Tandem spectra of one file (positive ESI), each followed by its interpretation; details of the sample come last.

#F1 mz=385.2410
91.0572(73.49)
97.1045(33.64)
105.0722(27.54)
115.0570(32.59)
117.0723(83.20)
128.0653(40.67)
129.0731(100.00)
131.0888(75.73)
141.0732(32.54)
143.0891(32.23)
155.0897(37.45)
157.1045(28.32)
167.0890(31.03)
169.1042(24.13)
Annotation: Ion C24H33O4+, likely [M+H]+ of C24H32O4; structure open. Much of the strong signal is not assigned to this ion. Elutes at 2.3 min.

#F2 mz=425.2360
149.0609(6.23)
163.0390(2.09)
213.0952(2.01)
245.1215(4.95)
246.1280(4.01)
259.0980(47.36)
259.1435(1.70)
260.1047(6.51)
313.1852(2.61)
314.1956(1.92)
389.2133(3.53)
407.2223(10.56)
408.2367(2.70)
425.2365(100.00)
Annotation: Best ion formula, uncertain: C26H33O5+. This scan alone may not settle the call. Elutes at 2.3 min.
Annotated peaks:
  m/z 149.0609 C9H9O2+
  m/z 259.0980 C15H15O4+
  m/z 389.2133 C26H29O3+
  m/z 425.2365 C26H33O5+ precursor

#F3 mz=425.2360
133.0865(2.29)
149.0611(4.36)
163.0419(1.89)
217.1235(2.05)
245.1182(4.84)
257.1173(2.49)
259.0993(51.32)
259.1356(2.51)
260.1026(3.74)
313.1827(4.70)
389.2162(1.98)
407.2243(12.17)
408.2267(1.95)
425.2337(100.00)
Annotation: Best ion formula, uncertain: C26H33O5+. Elutes at 2.3 min.
Annotated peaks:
  m/z 149.0611 C9H9O2+
  m/z 245.1182 C15H17O3+
  m/z 259.0993 C15H15O4+
  m/z 259.1356 C16H19O3+
  m/z 313.1827 C20H25O3+
  m/z 407.2243 C26H31O4+
  m/z 425.2337 C26H33O5+ precursor

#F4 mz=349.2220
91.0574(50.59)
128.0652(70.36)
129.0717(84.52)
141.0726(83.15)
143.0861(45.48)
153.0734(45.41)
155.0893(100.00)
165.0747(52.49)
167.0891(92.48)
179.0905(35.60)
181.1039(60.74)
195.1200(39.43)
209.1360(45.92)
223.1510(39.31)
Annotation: Small ions: 143.0861 C11H11+. Elutes at 2.3 min.

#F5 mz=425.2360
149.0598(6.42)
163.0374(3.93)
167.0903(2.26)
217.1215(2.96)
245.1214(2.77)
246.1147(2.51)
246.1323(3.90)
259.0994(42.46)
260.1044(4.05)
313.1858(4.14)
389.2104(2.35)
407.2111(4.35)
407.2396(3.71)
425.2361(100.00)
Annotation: Best ion formula, uncertain: C26H33O5+. This scan alone may not settle the call. Elutes at 2.3 min.
Annotated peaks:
  m/z 149.0598 C9H9O2+
  m/z 259.0994 C15H15O4+
  m/z 425.2361 C26H33O5+ precursor

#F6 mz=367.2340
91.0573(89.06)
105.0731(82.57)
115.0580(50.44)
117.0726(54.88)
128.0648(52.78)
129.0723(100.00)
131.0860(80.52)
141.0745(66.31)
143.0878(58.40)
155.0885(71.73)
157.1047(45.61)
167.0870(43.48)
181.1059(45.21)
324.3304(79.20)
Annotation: Small ions: 131.0860 C10H11+. Elutes at 2.3 min.

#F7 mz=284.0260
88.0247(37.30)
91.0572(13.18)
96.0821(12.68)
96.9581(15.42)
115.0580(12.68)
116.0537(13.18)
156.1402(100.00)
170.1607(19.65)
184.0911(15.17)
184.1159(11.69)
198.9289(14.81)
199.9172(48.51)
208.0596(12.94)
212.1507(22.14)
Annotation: Unassigned. Elutes at 2.3 min.

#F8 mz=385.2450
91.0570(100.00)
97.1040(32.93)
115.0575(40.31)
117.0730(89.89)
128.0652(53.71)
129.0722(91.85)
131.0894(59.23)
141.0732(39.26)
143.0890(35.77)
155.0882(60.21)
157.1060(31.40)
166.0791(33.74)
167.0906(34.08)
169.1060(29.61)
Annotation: Not annotated. Elutes at 2.3 min.

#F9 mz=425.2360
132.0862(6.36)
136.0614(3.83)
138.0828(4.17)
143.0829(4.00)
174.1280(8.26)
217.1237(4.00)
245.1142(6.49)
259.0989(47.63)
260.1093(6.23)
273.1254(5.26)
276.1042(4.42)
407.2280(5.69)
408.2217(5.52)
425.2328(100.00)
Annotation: Best ion formula, uncertain: C26H33O5+. Elutes at 2.3 min.
Annotated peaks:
  m/z 217.1237 C14H17O2+
  m/z 259.0989 C15H15O4+
  m/z 425.2328 C26H33O5+ precursor

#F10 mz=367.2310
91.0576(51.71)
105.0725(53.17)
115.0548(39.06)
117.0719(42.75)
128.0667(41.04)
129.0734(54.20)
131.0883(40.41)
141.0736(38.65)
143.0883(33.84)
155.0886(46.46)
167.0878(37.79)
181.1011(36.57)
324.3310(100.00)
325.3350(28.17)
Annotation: Best ion formula, uncertain: C24H31O3+. Much of the strong signal is not assigned to this ion. Elutes at 2.3 min.

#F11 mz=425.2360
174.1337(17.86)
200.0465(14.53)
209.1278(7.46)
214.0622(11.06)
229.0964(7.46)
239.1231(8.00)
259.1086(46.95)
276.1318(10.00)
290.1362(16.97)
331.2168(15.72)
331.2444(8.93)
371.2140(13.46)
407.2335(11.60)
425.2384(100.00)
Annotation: Unknown. Elutes at 2.4 min.

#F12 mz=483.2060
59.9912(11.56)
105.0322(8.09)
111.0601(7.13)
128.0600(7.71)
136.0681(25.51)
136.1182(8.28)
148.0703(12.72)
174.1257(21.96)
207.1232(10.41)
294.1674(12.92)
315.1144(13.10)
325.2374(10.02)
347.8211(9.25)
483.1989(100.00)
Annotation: Unassigned. Elutes at 2.4 min.

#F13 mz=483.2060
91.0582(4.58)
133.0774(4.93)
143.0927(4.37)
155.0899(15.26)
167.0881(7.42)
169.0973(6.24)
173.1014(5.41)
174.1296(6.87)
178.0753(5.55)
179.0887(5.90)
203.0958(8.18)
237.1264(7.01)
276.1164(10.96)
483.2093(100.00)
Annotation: Small ions: 174.1296 C12H16N+, 133.0774 C8H9N2+. Elutes at 2.4 min.

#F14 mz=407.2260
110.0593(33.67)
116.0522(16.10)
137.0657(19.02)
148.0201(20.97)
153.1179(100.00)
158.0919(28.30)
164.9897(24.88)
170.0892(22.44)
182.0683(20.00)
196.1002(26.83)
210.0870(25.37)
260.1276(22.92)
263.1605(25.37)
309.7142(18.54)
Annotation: No annotation. Elutes at 2.5 min.

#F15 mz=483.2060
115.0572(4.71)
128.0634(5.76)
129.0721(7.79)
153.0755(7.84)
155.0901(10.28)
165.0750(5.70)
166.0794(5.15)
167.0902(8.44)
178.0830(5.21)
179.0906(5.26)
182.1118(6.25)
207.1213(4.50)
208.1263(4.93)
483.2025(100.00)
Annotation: Unassigned. Elutes at 2.5 min.

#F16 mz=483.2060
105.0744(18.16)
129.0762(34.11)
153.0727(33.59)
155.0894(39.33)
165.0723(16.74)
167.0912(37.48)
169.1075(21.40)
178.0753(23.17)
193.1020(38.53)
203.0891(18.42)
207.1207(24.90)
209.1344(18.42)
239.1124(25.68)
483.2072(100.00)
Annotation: Unassigned. Elutes at 2.5 min.

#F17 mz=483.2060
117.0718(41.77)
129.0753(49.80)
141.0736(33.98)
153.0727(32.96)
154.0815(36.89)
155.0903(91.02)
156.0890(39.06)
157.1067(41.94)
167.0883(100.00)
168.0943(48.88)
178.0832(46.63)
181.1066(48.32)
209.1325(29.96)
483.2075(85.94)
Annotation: No annotation. Elutes at 2.5 min.

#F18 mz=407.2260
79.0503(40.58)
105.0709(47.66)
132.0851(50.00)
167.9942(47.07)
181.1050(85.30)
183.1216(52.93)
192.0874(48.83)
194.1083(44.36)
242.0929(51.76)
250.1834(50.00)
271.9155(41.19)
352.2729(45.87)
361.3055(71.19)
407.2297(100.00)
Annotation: Small ions: 105.0709 C8H9+. Elutes at 2.5 min.

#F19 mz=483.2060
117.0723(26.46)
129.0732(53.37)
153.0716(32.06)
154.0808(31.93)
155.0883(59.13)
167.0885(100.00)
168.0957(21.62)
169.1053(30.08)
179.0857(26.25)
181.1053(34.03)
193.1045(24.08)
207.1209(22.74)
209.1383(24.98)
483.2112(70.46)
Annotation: Small ions: 153.0716 C12H9+. Elutes at 2.5 min.

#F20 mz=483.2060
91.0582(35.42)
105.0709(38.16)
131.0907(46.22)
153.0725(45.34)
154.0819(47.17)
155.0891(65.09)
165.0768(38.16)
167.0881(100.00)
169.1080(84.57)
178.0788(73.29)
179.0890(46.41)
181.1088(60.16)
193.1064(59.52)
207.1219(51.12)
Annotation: Small ions: 105.0709 C8H9+. Elutes at 2.5 min.

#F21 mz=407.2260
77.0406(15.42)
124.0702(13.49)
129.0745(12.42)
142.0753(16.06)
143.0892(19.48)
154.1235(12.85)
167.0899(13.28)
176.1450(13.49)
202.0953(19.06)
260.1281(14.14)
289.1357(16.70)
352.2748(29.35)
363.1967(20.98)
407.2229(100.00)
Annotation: Not annotated. Elutes at 2.5 min.

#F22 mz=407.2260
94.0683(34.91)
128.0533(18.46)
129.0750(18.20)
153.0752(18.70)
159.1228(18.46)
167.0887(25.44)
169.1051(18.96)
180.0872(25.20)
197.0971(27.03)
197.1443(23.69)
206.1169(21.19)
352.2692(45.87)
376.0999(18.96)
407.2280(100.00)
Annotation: Unknown. Elutes at 2.5 min.

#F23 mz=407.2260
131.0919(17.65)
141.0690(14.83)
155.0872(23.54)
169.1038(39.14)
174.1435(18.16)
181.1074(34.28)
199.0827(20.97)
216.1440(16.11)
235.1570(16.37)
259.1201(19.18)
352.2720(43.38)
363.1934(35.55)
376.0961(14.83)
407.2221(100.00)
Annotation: Small ions: 155.0872 C12H11+. Elutes at 2.5 min.

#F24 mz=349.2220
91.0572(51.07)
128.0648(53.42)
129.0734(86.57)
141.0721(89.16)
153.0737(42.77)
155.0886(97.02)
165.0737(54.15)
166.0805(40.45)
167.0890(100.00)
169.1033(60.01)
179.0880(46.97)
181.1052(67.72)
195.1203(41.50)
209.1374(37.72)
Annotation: Unknown. Elutes at 2.6 min.

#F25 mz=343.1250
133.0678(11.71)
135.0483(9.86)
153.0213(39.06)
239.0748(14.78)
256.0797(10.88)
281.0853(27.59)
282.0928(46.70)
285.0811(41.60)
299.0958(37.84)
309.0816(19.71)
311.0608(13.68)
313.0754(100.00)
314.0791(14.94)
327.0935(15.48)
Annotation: Reads as metal adduct ion. Elutes at 2.6 min.

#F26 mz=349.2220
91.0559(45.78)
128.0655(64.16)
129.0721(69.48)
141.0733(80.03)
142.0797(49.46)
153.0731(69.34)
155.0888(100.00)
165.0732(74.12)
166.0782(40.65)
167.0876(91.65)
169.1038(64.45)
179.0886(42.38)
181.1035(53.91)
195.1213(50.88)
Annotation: Unknown. Elutes at 2.6 min.

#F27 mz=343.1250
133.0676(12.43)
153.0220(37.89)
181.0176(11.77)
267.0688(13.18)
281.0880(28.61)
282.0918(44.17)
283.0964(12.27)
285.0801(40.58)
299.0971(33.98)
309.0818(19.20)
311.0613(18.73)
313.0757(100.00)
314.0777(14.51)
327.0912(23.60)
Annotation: Reads as metal adduct ion. Elutes at 2.6 min.

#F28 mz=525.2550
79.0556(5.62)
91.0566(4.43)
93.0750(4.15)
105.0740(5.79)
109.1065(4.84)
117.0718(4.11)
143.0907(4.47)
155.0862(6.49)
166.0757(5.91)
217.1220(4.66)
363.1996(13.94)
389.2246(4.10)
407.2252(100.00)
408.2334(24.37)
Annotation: Neutral losses: C6H10O5 to 363.1996. Small ions: 155.0862 C12H11+. Elutes at 2.7 min.

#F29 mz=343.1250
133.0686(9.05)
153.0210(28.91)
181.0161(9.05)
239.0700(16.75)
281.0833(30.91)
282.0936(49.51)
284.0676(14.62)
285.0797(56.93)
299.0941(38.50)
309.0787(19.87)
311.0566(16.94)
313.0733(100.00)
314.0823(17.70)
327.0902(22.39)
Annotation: Reads as metal adduct ion. Elutes at 2.7 min.

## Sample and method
Source: Bacillus velezensis and Burkholderia glumae
Instrument: Xevo G2 Q-Tof
Preparation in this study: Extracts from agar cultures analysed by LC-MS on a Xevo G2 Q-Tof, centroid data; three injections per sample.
Sample metadata: treatment: co-culture with B. glumae; setting: co-culture zone, B. velezensis side
Study: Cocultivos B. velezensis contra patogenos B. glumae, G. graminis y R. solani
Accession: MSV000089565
